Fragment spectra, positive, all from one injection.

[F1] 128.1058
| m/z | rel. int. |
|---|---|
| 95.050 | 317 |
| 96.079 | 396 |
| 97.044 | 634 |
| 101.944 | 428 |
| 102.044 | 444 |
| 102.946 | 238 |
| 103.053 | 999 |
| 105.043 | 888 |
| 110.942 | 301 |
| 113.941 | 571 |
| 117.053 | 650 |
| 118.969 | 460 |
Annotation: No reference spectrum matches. Formula: undetermined. Mass differences fit CH4O to 96.079. RT 6.7 min.

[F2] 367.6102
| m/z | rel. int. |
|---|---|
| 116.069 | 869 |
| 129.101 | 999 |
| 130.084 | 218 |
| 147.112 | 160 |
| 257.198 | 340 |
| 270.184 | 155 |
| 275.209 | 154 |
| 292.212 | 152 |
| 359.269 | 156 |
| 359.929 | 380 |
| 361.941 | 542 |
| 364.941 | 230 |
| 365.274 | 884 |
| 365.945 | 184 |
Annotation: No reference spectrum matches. Formula: undetermined. By mass alone: 116.069 C5H10NO2+. RT 5.3 min.

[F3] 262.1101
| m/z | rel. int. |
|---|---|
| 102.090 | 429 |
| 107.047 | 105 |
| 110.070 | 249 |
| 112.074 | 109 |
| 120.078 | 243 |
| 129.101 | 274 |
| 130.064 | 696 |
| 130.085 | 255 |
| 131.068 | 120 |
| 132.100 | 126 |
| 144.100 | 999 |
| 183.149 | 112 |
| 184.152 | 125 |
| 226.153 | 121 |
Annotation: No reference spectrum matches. Ranked ion formulas (unconfirmed): C11H20NO4S+, score 0.48. RT 3.6 min.

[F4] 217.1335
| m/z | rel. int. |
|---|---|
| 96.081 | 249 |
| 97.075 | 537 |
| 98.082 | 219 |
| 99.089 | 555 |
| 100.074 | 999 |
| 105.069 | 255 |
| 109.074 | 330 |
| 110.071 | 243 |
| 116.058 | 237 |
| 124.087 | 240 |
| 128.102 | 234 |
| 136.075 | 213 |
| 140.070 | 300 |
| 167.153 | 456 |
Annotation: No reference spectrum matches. Ranked ion formulas (unconfirmed): C13H17N2O+, score 0.51. The first would be C13H16N2O as [M+H]+. Under C13H17N2O+: main product ions: 136.075 C8H10NO+, 109.074 C6H9N2+, 105.069 C8H9+, 100.074 C5H10NO+, 99.089 C5H11N2+, 97.075 C5H9N2+, 96.081 C6H10N+. RT 4.7 min.

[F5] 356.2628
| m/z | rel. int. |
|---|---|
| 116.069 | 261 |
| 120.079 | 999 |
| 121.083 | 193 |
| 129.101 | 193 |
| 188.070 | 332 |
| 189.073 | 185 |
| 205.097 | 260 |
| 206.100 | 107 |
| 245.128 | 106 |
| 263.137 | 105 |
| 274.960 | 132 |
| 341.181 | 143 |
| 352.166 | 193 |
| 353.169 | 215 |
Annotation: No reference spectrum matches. Formula: undetermined. By mass alone: 116.069 C5H10NO2+. RT 4.9 min.

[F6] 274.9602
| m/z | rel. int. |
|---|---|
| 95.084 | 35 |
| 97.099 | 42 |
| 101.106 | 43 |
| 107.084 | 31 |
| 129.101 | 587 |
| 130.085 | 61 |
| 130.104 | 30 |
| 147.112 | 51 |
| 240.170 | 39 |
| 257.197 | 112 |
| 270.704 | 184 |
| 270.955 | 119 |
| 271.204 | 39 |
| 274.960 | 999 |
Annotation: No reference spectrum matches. Formula: undetermined. RT 4.9 min.

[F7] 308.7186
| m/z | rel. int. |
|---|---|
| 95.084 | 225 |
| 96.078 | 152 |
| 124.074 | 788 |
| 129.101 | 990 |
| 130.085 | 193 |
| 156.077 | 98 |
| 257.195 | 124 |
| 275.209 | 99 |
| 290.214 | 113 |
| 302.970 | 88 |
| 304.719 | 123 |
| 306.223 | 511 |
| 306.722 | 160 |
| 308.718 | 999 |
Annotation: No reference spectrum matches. Formula: undetermined. RT 5.7 min.

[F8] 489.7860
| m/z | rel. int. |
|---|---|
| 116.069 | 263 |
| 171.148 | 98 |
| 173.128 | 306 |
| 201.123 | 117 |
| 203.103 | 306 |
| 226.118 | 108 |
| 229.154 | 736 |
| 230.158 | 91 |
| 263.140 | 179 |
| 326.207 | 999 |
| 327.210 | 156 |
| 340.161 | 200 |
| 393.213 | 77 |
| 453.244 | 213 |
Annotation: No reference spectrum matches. Formula: undetermined. By mass alone: 116.069 C5H10NO2+. RT 5.5 min.

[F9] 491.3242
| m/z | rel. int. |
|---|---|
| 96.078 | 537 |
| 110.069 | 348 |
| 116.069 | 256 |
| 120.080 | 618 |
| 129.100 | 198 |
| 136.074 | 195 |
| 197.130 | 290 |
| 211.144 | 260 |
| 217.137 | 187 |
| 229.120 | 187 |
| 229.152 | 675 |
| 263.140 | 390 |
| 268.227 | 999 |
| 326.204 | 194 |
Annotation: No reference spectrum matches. Formula: undetermined. By mass alone: 116.069 C5H10NO2+. RT 5.8 min.

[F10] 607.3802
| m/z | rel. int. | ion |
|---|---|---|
| 116.069 | 53 | C5H10NO2+ |
| 169.133 | 236 | C9H17N2O+ |
| 197.128 | 540 | C10H17N2O2+ |
| 198.131 | 70 |  |
| 213.123 | 999 |  |
| 214.127 | 87 |  |
| 296.196 | 643 |  |
| 297.199 | 93 |  |
| 312.192 | 48 |  |
| 367.270 | 90 |  |
| 395.265 | 393 |  |
| 396.268 | 74 |  |
| 492.316 | 41 | C25H42N5O5+ |
| 607.380 | 162 | precursor |
Annotation: [M+H]+ of C30H50N6O7; a weak lead is CC(C)C(NC(=O)C1CCCN1)C(=O)NC(C(=O)NC(C(=O)N1CCCC1C(=O)N1CCCC1C(=O)O)C(C)C)C(C)C or something close to it. Likely class: Polypeptides. RT 4.5 min.
Chance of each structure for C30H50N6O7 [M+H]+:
  CC(C)C(NC(=O)C1CCCN1)C(=O)NC(C(=O)NC(C(=O)N1CCCC1C(=O)N1CCCC1C(=O)O)C(C)C)C(C)C, p=65%
  CC(C)C(N)C(=O)N1CCCC1C(=O)NC(C(=O)NC(C(=O)N1CCCC1C(=O)N1CCCC1C(=O)O)C(C)C)C(C)C (in silico), p=4%
  something else, p=31%

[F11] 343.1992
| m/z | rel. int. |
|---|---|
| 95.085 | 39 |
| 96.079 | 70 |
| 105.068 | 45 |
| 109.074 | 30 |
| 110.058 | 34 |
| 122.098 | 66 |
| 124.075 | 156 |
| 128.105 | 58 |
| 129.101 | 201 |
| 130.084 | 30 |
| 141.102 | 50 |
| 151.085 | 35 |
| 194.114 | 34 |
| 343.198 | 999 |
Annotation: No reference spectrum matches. Formula: undetermined. By mass alone: 95.085 C7H11+. RT 7.1 min.

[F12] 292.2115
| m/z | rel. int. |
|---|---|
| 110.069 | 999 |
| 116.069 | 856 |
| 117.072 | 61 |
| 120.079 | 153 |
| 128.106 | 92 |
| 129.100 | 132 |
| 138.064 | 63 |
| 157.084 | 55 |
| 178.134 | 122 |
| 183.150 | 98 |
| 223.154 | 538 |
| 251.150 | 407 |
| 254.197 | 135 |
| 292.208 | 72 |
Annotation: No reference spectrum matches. Formula: undetermined. By mass alone: 116.069 C5H10NO2+. RT 4.6 min.

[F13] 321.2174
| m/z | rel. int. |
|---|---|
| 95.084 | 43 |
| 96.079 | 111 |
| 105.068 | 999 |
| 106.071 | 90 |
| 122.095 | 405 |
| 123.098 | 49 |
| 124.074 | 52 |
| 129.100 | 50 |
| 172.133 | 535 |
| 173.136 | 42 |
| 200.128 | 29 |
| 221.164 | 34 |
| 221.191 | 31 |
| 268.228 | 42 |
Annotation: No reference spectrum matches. Ranked ion formulas (unconfirmed): C18H29N2O3+, score 0.45. RT 7.2 min.

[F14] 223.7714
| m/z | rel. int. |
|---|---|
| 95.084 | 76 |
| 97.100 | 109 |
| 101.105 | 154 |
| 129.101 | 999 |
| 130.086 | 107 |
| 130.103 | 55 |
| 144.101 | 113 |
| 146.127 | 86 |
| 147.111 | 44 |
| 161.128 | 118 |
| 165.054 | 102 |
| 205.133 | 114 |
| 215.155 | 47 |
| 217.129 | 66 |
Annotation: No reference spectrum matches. Formula: undetermined. RT 4.9 min.

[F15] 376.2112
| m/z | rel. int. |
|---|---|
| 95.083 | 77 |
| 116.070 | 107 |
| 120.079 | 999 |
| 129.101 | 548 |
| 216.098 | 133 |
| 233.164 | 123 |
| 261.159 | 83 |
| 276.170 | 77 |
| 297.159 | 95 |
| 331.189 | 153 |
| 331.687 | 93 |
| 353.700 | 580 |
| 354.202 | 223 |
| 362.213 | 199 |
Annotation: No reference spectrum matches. Formula: undetermined. Mass differences fit CH3NO to 331.189. By mass alone: 116.070 C5H10NO2+. RT 6.6 min.

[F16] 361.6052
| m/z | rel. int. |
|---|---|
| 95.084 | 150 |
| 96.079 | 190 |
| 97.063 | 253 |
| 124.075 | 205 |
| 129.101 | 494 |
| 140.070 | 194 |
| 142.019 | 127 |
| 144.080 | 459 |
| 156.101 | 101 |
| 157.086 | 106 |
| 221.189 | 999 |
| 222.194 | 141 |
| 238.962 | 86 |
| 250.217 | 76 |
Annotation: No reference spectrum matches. Formula: undetermined. RT 6.3 min.

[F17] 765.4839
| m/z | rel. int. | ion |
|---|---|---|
| 169.133 | 88 | C9H17N2O+ |
| 185.164 | 53 | C10H21N2O+ |
| 211.145 | 65 | C16H19+ |
| 213.160 | 156 |  |
| 215.138 | 61 | C10H19N2O3+ |
| 244.129 | 999 |  |
| 245.132 | 115 |  |
| 310.213 | 99 |  |
| 326.244 | 96 |  |
| 423.300 | 79 |  |
| 440.251 | 370 |  |
| 441.254 | 86 |  |
| 522.365 | 125 |  |
| 765.487 | 201 | precursor |
Annotation: C37H65N8O9+; most likely C37H64N8O9 as [M+H]+. No structure assigned. RT 5.4 min.

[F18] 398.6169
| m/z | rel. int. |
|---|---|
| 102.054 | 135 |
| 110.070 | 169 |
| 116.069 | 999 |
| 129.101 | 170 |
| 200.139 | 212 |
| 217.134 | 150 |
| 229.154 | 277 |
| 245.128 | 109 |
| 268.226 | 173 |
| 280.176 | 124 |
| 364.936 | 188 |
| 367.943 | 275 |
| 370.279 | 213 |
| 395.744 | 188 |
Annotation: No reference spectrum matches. Formula: undetermined. By mass alone: 116.069 C5H10NO2+, 102.054 C4H8NO2+. RT 5.2 min.

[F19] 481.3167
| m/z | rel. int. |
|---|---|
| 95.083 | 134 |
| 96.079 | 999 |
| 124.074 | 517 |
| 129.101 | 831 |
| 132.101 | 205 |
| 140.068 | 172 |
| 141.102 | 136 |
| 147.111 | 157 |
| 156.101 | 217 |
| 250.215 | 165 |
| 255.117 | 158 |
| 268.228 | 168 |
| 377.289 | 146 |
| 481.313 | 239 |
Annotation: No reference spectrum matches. Formula: undetermined. RT 7.0 min.

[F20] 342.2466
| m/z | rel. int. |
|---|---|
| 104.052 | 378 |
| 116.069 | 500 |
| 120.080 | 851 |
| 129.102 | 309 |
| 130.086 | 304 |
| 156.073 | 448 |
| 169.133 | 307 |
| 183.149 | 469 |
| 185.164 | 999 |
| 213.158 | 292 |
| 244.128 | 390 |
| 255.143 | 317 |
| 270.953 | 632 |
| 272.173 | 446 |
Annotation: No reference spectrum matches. Formula: undetermined. By mass alone: 116.069 C5H10NO2+. RT 4.1 min.

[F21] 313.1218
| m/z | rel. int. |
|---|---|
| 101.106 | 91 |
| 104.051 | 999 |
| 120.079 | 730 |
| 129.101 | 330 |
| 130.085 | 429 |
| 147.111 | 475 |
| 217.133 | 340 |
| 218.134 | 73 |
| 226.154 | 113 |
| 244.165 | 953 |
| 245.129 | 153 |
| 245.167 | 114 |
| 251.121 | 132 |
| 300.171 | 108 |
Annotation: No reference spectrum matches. Formula: undetermined. By mass alone: 101.106 C5H13N2+. RT 4.2 min.

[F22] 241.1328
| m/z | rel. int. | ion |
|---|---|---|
| 95.059 | 356 | C5H7N2+ |
| 95.085 | 63 | C7H11+ |
| 96.080 | 42 | C6H10N+ |
| 98.059 | 51 | C5H8NO+ |
| 106.061 | 81 |  |
| 120.080 | 157 | C8H10N+ |
| 121.076 | 59 | C7H9N2+ |
| 123.090 | 999 | C7H11N2+ |
| 124.074 | 66 | C7H10NO+ |
| 124.098 | 41 |  |
| 130.065 | 88 | C9H8N+ |
| 137.071 | 47 | C7H9N2O+ |
| 154.074 | 47 |  |
| 165.102 | 42 | C9H13N2O+ (loss of C6H4) |
Annotation: Tentative composition C15H17N2O+. RT 7.1 min.

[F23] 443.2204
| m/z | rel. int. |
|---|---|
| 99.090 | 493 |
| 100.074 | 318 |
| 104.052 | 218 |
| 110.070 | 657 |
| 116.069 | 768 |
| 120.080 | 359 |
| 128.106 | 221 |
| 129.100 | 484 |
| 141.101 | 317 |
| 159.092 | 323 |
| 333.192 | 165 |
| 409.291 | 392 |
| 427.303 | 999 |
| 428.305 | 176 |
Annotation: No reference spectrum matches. Formula: undetermined. By mass alone: 116.069 C5H10NO2+, 99.090 C5H11N2+. RT 4.3 min.

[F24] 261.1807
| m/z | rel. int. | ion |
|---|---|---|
| 95.047 | 219 | C6H7O+ |
| 102.089 | 395 | C5H12NO+ |
| 103.053 | 131 | C8H7+ |
| 107.049 | 127 | C7H7O+ |
| 110.069 | 125 |  |
| 120.079 | 185 | C8H10N+ |
| 126.091 | 121 | C7H12NO+ |
| 129.101 | 152 | C6H13N2O+ |
| 130.064 | 472 | C9H8N+ |
| 130.084 | 151 | C6H12NO2+ |
| 132.100 | 245 | C6H14NO2+ |
| 144.101 | 999 | C7H14NO2+ |
| 183.150 | 198 |  |
| 190.107 | 122 | C8H16NO4+ (loss of C4H9N) |
Annotation: C12H25N2O4+; most likely C12H24N2O4 as [M+H]+. No structure assigned. Likely class: Carboxylic acids and derivatives. RT 3.8 min.

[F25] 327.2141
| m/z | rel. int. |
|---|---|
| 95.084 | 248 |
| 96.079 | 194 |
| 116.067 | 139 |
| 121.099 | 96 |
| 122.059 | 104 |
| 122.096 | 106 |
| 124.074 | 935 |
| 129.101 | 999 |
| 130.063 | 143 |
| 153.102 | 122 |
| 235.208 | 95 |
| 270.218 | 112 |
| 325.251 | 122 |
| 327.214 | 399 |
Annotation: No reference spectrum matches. Formula: undetermined. By mass alone: 122.096 C8H12N+. RT 6.9 min.

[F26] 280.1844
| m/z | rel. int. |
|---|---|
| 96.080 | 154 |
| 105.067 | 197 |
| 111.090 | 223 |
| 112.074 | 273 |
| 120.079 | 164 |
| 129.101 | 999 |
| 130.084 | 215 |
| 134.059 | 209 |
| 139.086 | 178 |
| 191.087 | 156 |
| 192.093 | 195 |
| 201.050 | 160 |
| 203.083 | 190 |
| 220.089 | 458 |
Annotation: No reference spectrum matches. Formula: undetermined. RT 5.8 min.

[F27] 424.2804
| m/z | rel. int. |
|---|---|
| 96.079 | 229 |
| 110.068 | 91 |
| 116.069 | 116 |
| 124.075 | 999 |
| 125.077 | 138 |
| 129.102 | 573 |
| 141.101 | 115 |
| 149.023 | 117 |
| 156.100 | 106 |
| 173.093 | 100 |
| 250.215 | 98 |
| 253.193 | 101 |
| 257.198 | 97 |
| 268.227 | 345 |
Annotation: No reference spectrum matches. Formula: undetermined. By mass alone: 116.069 C5H10NO2+. RT 6.3 min.

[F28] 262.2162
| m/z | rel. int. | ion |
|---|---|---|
| 95.085 | 281 | C7H11+ |
| 96.079 | 407 | C6H10N+ |
| 107.071 | 257 |  |
| 118.061 | 136 |  |
| 119.072 | 150 |  |
| 122.057 | 205 | C7H8NO+ |
| 122.094 | 999 | C8H12N+ |
| 124.110 | 173 | C8H14N+ |
| 130.064 | 942 | C9H8N+ |
| 130.082 | 138 |  |
| 155.081 | 242 |  |
| 174.127 | 155 | C12H16N+ (loss of C5H12O) |
| 230.189 | 197 | C16H24N+ (loss of CH4O) |
| 262.216 | 168 | precursor |
Annotation: Tentatively Amixetrine, CC(C)CCOC(CN1CCCC1)c1ccccc1 (C17H27NO, [M+H]+). RT 7.0 min.
Chance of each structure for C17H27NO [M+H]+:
  Amixetrine, CC(C)CCOC(CN1CCCC1)c1ccccc1, p=58%
  something else, p=42%

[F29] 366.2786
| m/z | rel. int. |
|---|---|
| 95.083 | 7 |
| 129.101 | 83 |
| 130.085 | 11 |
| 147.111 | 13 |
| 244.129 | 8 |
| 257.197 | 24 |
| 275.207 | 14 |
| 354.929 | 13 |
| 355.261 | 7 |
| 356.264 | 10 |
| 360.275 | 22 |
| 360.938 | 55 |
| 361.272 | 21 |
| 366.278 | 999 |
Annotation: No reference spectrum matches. Formula: undetermined. RT 4.8 min.

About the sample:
Organism or sample type: Xenorhabdus
Acquired on: impact
Study design: UPLC-HRMS screen of 30 entomopathogenic bacterial strains of the genera Xenorhabdus and Photorhabdus. Culture extracts of each strain were measured alongside blanks and medium controls to compare their metabolite profiles.
Preparation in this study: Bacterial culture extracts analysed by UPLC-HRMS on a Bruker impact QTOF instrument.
Dataset: Xenorhabdus Photorhabdus GoetheUni
Repository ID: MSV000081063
